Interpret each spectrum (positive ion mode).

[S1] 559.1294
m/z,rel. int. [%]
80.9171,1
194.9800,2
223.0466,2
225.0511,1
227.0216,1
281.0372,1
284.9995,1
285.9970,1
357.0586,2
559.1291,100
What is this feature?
Tentative composition C26H25ClN6NaO3S+. A better scan would help confirm this. Retention time: 372 s.
Peak assignments: 559.1291: C26H25ClN6NaO3S+ (precursor) | 357.0586: C22H13O3S+ | 223.0466: C6H9ClN6Na+
Ranked candidates for C26H25ClN6O3S [M+Na]+: N#CCCN(C1CCCC1)S(=O)(=O)c1ccc(Nc2ncc3c(n2)-c2ccc(Cl)cc2NC(=O)C3)cc1, p=8% | [C-]#[N+]CCN(C1CCCC1)S(=O)(=O)c1ccc(Nc2ncc3c(n2)-c2ccc(Cl)cc2NC(=O)C3)cc1, p=3% | not listed, p=89%

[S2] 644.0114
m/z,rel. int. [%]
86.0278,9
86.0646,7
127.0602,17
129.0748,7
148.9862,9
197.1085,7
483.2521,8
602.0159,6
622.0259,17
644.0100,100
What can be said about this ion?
Reads as inorganic or metal-containing ion. A better scan would help confirm this. Retention time: 574 s.

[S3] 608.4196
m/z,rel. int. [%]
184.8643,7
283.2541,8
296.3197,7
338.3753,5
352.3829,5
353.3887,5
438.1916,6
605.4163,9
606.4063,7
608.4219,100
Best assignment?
Tentative composition C31H64NO6P2+. A better scan would help confirm this. Retention time: 474 s.

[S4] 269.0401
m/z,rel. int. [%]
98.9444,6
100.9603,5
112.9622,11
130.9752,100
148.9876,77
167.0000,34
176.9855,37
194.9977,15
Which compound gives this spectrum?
Reads as inorganic or metal-containing ion. Retention time: 576 s.

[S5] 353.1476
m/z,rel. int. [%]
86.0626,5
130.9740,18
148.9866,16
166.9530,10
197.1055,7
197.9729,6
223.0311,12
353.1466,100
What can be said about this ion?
Tentative composition C18H22N2NaO4+. A better scan would help confirm this. Retention time: 257 s.

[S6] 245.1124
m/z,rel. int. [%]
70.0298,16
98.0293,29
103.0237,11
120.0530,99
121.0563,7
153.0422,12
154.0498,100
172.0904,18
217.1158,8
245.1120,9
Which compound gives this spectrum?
Precursor loses C3H9NO2 to 154.0498. Small ions: 154.0498 C7H8NO3+. Retention time: 175 s.

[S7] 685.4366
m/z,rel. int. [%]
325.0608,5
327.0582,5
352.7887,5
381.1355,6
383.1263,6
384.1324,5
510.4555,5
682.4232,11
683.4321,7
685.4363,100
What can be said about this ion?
The ion is C42H63NaO4P+. Another ion of the same compound would help confirm this. Retention time: 471 s.

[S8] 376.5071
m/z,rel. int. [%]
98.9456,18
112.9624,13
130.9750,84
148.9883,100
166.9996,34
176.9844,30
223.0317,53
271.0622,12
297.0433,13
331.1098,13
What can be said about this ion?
Reads as inorganic or metal-containing ion. A better scan would help confirm this. Retention time: 577 s.

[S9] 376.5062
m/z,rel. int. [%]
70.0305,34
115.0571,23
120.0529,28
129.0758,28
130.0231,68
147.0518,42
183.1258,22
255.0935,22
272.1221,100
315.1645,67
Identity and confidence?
Reads as inorganic or metal-containing ion. A better scan would help confirm this. Retention time: 145 s.

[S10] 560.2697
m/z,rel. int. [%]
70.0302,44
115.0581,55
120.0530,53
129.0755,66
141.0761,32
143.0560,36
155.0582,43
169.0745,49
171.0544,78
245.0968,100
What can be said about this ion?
Unknown. Retention time: 166 s.

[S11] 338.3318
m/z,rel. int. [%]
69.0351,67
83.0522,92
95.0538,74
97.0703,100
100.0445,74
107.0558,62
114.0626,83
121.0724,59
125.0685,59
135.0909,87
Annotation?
No confident match or formula. Retention time: 406 s.

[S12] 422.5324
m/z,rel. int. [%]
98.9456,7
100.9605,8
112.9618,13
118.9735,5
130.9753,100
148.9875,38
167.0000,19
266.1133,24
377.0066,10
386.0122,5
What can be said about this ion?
Reads as inorganic or metal-containing ion. A better scan would help confirm this. Retention time: 279 s.

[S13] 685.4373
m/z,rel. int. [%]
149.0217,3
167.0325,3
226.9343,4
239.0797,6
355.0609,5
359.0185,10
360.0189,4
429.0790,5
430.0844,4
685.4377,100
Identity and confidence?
The ion is C42H63NaO4P+. Another ion of the same compound would help confirm this. Retention time: 532 s.

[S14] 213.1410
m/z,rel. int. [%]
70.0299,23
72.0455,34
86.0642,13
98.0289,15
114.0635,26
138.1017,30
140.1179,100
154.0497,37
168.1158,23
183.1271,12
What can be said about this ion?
No confident match or formula. Retention time: 182 s.

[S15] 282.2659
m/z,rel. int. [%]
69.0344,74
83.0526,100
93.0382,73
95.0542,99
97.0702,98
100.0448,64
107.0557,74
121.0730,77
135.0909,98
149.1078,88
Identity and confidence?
Unknown. Retention time: 360 s.

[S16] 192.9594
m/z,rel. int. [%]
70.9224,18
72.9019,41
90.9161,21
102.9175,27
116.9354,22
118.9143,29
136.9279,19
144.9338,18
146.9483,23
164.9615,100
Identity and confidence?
Reads as inorganic or metal-containing ion. Retention time: 568 s.

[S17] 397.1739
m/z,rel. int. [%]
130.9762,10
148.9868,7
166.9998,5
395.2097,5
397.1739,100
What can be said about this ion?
Tentative composition C20H26N2NaO5+. A better scan would help confirm this. Retention time: 277 s.

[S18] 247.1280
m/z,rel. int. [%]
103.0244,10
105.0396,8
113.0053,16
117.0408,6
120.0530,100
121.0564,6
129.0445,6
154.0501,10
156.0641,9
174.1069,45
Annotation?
Small ions: 129.0445 C8H5N2+. Retention time: 190 s.

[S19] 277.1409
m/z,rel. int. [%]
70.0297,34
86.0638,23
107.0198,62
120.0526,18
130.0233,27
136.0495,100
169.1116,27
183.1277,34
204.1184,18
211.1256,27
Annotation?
No annotation. Retention time: 158 s.

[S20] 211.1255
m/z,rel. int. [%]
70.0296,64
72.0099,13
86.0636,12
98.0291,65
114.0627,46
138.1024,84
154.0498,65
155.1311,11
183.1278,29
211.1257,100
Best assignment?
Unknown. Retention time: 165 s.

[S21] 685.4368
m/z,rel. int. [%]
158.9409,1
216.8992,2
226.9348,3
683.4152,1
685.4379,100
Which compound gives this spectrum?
The ion is C42H63NaO4P+. Another ion of the same compound would help confirm this. Retention time: 494 s.

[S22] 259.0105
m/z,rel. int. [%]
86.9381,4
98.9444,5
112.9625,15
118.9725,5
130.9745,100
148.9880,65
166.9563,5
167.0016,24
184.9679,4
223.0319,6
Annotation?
Reads as inorganic or metal-containing ion. A better scan would help confirm this. Retention time: 258 s.

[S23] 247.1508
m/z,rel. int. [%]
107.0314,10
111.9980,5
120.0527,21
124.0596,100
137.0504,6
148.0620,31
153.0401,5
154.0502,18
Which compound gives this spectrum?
No confident match or formula. Retention time: 351 s.

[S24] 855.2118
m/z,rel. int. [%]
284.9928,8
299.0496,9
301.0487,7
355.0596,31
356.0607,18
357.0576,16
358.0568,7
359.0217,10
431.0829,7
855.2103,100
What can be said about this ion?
Tentative composition C42H40NaO18+. A better scan would help confirm this. Retention time: 457 s.
Peak assignments: 855.2103: C42H40NaO18+ (precursor) | 359.0217: C11H12NaO12+ | 357.0576: C16H14NaO8+ | 284.9928: C3H9O15+

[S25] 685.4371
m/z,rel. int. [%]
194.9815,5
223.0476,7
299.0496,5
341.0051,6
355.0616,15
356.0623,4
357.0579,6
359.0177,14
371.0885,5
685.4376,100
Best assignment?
The ion is C42H63NaO4P+. Another ion of the same compound would help confirm this. Retention time: 415 s.

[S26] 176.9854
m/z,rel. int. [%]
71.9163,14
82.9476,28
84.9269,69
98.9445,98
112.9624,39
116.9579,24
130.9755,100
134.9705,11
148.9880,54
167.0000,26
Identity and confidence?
Reads as inorganic or metal-containing ion. Retention time: 574 s.

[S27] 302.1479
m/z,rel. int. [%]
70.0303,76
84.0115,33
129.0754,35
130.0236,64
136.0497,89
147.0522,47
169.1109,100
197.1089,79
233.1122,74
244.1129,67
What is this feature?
Not annotated. Retention time: 148 s.

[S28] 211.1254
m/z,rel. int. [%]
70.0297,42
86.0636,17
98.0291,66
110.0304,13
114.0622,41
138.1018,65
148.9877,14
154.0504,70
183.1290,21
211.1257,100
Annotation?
Precursor loses CO to 183.1290. Retention time: 223 s.

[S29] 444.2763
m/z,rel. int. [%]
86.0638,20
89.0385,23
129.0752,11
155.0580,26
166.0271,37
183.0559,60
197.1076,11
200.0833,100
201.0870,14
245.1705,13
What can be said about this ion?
Small ions: 89.0385 C7H5+. Retention time: 165 s.

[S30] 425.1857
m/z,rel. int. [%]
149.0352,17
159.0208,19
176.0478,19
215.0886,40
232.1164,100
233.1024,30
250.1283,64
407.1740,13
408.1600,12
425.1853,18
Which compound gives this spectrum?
Precursor loses H2O to 407.1740. Retention time: 196 s.

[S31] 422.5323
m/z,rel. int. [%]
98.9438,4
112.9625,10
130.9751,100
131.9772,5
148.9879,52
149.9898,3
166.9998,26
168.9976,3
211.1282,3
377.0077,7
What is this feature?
Reads as inorganic or metal-containing ion. Retention time: 236 s.

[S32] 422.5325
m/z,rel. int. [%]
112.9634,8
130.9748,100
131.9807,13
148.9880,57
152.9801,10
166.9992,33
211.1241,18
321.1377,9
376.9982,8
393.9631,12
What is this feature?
Reads as inorganic or metal-containing ion. Retention time: 317 s.

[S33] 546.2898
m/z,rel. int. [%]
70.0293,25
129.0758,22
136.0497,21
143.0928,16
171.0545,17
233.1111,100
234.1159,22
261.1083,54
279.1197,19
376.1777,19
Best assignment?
Small ions: 143.0928 C5H11N4O+. Retention time: 164 s.

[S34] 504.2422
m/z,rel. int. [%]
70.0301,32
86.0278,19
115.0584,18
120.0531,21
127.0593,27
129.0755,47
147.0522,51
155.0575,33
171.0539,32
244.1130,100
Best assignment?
No confident match or formula. Retention time: 155 s.

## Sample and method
Sample origin: Staphylococcus sp.
Mass spectrometer: impact HD
Sample metadata: medium: TSB; material: culture extract of skin isolate; extract: SPE HLB, 100% MeOH elution; setting: human skin isolate
Dataset: Human Skin Microbiome Isolates
Keywords: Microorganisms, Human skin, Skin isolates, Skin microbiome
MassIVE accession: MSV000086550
